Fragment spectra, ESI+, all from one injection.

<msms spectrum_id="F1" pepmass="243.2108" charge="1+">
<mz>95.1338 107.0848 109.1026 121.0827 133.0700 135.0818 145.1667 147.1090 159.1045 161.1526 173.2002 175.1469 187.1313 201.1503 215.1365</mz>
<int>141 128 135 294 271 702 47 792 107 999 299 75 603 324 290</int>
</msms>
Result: The ion is C18H27+. A better scan would help confirm this. Much of the strong signal is not assigned to this ion. Elutes at 29.3 min.

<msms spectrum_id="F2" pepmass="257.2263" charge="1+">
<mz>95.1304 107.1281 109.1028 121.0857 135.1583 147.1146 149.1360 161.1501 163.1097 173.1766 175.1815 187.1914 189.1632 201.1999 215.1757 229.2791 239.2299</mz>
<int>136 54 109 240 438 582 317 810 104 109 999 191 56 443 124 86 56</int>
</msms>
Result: The ion is C19H29+. A better scan would help confirm this. Much of the strong signal is not assigned to this ion. Elutes at 29.4 min.

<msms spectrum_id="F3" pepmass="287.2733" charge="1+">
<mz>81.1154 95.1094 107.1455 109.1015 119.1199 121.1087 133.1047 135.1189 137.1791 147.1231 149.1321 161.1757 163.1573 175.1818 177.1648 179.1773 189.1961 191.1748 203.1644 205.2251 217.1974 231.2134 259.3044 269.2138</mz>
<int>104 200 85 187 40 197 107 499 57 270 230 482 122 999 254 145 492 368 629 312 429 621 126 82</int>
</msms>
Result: The ion is C21H35+. A better scan would help confirm this. Much of the strong signal is not assigned to this ion. Elutes at 29.4 min.

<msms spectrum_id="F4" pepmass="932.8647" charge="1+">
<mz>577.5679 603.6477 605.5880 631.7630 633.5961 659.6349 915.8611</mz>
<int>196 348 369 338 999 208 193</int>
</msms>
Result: Ion formula probably C59H114NO6+. Elutes at 29.4 min.

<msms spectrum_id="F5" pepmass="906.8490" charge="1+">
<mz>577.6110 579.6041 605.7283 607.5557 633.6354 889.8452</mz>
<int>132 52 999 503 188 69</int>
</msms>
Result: Ion formula probably C57H112NO6+. Elutes at 29.4 min.

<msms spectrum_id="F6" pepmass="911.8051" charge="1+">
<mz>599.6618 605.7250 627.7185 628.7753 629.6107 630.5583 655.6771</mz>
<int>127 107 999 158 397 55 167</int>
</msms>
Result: The ion is C57H108NaO6+. A better scan would help confirm this. Elutes at 29.5 min.

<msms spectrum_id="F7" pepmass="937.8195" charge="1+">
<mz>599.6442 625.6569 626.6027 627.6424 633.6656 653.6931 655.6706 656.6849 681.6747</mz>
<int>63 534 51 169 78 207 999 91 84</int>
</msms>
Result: The ion is C59H110NaO6+. A better scan would help confirm this. Elutes at 29.5 min.

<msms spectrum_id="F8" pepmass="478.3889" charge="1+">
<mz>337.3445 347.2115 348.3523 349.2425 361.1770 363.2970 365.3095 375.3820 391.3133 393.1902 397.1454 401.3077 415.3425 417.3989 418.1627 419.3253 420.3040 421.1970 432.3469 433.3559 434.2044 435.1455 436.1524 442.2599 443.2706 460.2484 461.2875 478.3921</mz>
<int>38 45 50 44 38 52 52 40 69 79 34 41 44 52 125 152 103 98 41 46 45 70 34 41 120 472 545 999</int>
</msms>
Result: Ion formula probably C29H52NO4+. A better scan would help confirm this. Elutes at 29.7 min.

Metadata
Instrument: LTQ Velos ETD
Sample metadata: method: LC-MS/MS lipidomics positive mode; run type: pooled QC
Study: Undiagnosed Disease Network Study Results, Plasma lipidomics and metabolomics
